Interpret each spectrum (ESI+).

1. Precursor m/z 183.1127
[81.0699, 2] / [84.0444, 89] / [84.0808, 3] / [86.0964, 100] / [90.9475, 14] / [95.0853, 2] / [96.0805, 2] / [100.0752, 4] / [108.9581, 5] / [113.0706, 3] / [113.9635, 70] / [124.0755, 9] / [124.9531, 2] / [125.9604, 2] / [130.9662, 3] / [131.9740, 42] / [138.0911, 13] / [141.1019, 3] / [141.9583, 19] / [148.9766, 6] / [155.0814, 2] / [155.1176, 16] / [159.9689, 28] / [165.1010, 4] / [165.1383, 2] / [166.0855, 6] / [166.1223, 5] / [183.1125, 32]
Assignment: Ion formula probably C9H15N2O2+. RT = 99 s.
Assigned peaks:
183.1125: C9H15N2O2+ precursor
166.0855: C9H12NO2+
155.1176: C8H15N2O+
138.0911: C8H12NO+
124.0755: C7H10NO+
100.0752: C5H10NO+
86.0964: C5H12N+
84.0444: C4H6NO+

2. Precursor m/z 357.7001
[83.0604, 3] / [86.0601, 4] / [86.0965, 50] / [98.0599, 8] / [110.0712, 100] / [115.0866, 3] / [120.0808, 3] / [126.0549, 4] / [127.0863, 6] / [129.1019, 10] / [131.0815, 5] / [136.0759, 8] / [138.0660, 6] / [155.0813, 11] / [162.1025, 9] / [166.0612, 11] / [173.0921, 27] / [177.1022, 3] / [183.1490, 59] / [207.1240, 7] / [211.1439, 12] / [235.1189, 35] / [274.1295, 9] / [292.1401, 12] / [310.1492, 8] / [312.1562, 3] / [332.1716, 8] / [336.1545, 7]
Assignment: By mass alone: 138.0660 C6H8N3O+, 136.0759 C8H10NO+, 110.0712 C5H8N3+, 86.0965 C5H12N+. Often a marker: 110.0712 (histidine immonium), 86.0965 (leucine or isoleucine immonium); isomers are possible. No confident formula. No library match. RT = 100 s

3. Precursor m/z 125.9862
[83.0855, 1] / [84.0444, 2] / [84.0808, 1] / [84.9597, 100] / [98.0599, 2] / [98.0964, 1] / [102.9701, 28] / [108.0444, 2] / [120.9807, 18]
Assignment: Reads as calcium adduct ion (CaC3H4NO2+). RT = 88 s

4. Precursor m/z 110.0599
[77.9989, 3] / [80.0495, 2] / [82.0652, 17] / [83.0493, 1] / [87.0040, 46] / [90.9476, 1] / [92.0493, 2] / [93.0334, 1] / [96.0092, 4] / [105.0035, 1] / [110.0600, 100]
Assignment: Ion formula probably C6H8NO+. RT = 76 s

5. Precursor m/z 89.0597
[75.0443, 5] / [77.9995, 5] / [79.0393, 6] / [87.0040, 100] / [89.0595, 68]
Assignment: Composition C4H9O2+; not identified further. A better scan would help confirm this. RT = 84 s

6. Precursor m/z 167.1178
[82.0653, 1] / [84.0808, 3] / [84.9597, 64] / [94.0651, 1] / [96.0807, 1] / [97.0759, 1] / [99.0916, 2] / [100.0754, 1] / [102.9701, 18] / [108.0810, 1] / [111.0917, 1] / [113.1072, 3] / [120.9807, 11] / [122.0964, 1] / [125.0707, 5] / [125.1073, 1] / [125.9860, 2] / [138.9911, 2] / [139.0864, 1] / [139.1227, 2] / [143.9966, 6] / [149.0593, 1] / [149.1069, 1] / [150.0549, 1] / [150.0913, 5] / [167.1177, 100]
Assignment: Ion formula probably C9H15N2O+. A better scan would help confirm this. RT = 101 s

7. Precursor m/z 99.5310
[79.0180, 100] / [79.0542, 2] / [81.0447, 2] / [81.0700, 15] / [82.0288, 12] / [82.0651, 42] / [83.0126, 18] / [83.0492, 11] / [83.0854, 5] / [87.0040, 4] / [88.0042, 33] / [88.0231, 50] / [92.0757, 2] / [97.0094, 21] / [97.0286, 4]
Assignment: No confident formula. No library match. RT = 85 s

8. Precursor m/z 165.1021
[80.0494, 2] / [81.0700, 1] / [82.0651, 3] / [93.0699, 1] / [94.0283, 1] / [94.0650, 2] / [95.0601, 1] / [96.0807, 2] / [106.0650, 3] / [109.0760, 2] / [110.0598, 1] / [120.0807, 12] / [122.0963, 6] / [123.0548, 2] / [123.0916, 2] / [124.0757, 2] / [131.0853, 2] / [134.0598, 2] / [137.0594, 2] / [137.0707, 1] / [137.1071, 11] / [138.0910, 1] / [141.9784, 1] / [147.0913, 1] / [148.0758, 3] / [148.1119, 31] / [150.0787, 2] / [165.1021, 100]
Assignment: Composition C9H13N2O+; not identified further. RT = 96 s.
Assigned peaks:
165.1021: C9H13N2O+ precursor
148.0758: C9H10NO+
147.0913: C9H11N2+
137.1071: C8H13N2+
137.0707: C7H9N2O+
134.0598: C8H8NO+
124.0757: C7H10NO+
123.0916: C7H11N2+
123.0548: C6H7N2O+
122.0963: C8H12N+
120.0807: C8H10N+
109.0760: C6H9N2+
106.0650: C7H8N+
96.0807: C6H10N+
94.0650: C6H8N+
82.0651: C5H8N+
80.0494: C5H6N+

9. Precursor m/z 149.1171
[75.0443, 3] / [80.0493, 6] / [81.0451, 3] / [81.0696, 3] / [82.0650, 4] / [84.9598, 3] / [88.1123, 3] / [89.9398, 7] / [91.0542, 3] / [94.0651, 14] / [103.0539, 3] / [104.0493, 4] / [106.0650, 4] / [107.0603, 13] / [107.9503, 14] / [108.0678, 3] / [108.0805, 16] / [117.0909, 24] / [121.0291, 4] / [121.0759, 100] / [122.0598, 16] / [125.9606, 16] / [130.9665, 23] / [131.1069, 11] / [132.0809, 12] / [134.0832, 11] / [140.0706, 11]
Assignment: Ion formula probably C7H17O3+. A better scan would help confirm this. RT = 91 s

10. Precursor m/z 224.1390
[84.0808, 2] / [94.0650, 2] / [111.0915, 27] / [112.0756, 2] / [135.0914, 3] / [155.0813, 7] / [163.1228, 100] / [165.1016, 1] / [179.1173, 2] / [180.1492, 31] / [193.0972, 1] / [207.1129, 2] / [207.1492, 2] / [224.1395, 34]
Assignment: Ion C11H18N3O2+, likely [M+H]+ of C11H17N3O2; structure open. A better scan would help confirm this. RT = 110 s.
Assigned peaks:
224.1395: C11H18N3O2+ precursor
180.1492: C10H18N3+
163.1228: C10H15N2+
155.0813: C7H11N2O2+
111.0915: C6H11N2+

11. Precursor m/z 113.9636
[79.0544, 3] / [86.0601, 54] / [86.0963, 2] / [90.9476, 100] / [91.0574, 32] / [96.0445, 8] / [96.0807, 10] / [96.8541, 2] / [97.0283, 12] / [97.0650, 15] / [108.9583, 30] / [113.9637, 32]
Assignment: No confident formula. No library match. RT = 95 s

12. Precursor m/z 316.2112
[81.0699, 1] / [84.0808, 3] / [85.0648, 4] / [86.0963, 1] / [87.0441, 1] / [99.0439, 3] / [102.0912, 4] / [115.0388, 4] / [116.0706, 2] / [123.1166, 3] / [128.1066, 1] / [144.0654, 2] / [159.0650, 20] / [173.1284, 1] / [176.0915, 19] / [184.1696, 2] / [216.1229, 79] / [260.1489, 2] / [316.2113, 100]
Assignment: [M+H]+ of C16H29NO5; best candidate, uncertain: COC(=O)CCC(=O)OCCN1C(C)(C)CC(O)CC1(C)C. RT = 80 s.
Possible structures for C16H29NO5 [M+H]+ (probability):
66% COC(=O)CCC(=O)OCCN1C(C)(C)CC(O)CC1(C)C
6% C=C(CC(=O)OC)OOCCN1C(C)(C)CC(O)CC1(C)C
3% COC(=O)CCC(=O)OCCN1C(C)(C)CCC(O)C1(C)C
25% none of these
Assigned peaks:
316.2113: C16H30NO5+ precursor
216.1229: C10H18NO4+
176.0915: C7H14NO4+
159.0650: C7H11O4+
115.0388: C5H7O3+
102.0912: C5H12NO+
99.0439: C5H7O2+
85.0648: C5H9O+

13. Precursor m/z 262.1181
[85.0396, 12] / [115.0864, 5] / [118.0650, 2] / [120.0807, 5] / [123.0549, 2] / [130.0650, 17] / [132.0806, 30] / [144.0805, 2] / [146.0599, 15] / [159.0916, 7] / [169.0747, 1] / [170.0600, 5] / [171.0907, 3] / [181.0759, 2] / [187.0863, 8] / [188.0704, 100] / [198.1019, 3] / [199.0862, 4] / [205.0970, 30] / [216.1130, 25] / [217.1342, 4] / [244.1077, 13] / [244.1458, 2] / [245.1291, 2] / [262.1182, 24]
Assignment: Tentatively Glycyl-tryptophan, NCC(=O)NC(Cc1c[nH]c2ccccc12)C(=O)O or a related isomer (C13H15N3O3, [M+H]+). Likely class: Carboxylic acids and derivatives. RT = 89 s.
Possible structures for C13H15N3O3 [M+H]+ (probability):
68% Glycyl-tryptophan, NCC(=O)NC(Cc1c[nH]c2ccccc12)C(=O)O
32% none of these
Assigned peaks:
262.1182: C13H16N3O3+ precursor
244.1077: C13H14N3O2+
216.1130: C12H14N3O+
205.0970: C11H13N2O2+
188.0704: C11H10NO2+
187.0863: C11H11N2O+
170.0600: C11H8NO+
159.0916: C10H11N2+
146.0599: C9H8NO+
132.0806: C9H10N+
130.0650: C9H8N+
120.0807: C8H10N+
115.0864: C5H11N2O+
85.0396: C3H5N2O+

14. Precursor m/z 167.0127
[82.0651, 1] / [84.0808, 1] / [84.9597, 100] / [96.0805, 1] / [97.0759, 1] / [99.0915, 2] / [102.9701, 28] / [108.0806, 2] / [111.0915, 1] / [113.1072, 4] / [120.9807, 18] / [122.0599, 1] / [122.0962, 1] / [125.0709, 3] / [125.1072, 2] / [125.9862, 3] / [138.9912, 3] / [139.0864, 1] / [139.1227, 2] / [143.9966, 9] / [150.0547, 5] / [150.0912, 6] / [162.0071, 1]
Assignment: Reads as inorganic or metal-containing ion. RT = 98 s

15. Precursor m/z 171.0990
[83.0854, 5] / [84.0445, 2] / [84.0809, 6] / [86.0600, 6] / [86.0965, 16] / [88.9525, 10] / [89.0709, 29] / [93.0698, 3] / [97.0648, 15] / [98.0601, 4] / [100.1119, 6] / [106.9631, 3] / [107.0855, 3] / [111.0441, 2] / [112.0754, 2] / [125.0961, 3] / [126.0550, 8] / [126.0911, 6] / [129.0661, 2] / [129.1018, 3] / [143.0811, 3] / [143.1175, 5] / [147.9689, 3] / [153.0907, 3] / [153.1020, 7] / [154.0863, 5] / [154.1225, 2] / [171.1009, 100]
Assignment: By mass alone: 143.0811 C6H11N2O2+, 126.0550 C6H8NO2+, 111.0441 C6H7O2+, 98.0601 C5H8NO+, 97.0648 C6H9O+. No confident formula. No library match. RT = 91 s

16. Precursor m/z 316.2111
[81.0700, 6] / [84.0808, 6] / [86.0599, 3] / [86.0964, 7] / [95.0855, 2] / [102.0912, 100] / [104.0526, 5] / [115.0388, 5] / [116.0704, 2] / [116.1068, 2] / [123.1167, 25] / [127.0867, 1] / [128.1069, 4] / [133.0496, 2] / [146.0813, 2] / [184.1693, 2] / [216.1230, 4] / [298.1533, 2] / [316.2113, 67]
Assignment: Ion C16H30NO5+, likely [M+H]+ of C16H29NO5; structure open. Likely class: Fatty Acyls. RT = 106 s.
Possible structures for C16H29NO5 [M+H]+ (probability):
11% COC(=O)CCC(=O)OCCN1C(C)(C)CC(O)CC1(C)C
3% CC1(C)CC(OC(=O)CCCC(=O)O)CC(C)(C)N1CCO (in silico)
3% COC(=O)CCC(=O)OC1CC(C)(C)N(CCO)C(C)(C)C1 (in silico)
83% none of these
Assigned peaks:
316.2113: C16H30NO5+ precursor
128.1069: C7H14NO+
123.1167: C9H15+
115.0388: C5H7O3+
102.0912: C5H12NO+
86.0964: C5H12N+
84.0808: C5H10N+
81.0700: C6H9+

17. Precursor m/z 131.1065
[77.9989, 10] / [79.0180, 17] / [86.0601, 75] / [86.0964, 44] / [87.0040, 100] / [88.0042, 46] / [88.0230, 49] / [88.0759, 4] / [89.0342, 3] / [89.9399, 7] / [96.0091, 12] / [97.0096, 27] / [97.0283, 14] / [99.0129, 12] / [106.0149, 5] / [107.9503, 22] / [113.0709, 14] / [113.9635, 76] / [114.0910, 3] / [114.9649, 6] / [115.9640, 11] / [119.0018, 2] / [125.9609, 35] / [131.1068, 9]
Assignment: By mass alone: 86.0964 C5H12N+, 86.0601 C4H8NO+. Often a marker: 86.0964 (leucine or isoleucine immonium); isomers are possible. No confident formula. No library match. RT = 93 s

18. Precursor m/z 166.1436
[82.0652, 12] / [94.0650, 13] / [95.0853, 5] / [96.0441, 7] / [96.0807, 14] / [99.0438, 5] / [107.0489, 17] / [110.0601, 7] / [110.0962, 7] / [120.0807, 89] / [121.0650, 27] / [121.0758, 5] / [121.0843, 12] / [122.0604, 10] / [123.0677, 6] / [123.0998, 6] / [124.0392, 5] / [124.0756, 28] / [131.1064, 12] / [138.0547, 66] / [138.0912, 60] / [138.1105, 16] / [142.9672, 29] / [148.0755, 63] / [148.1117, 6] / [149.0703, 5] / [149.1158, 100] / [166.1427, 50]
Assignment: Ion formula probably C7H20NO3+. A better scan would help confirm this. RT = 97 s

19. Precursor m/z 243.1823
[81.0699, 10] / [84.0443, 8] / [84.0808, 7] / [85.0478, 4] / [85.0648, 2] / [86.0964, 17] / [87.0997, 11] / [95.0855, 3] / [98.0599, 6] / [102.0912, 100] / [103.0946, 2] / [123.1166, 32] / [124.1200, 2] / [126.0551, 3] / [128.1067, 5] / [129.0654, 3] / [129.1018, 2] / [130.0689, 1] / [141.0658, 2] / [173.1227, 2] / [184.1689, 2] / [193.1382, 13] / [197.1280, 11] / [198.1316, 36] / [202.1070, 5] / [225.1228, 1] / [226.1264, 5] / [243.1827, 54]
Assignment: By mass alone: 123.1166 C9H15+, 102.0912 C5H12NO+, 98.0599 C5H8NO+, 86.0964 C5H12N+, 84.0808 C5H10N+, 84.0443 C4H6NO+, 81.0699 C6H9+. Often a marker: 86.0964 (leucine or isoleucine immonium); isomers are possible. No confident formula. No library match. RT = 81 s

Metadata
Organism: Homo sapiens
Acquired on: Q Exactive
Preparation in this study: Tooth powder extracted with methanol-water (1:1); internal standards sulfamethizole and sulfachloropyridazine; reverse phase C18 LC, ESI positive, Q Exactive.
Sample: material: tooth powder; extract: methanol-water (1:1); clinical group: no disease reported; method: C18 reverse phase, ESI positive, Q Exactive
Dataset: phase2 1000 teeth
Tags: Teeth, Stains
